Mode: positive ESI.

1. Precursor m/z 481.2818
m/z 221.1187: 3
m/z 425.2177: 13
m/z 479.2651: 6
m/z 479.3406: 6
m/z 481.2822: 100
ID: Tentative composition C32H37N2O2+. This scan alone may not settle the call. It comes off at 8.3 min.

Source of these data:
Source: Homo sapiens
MS platform: maXis
Preparation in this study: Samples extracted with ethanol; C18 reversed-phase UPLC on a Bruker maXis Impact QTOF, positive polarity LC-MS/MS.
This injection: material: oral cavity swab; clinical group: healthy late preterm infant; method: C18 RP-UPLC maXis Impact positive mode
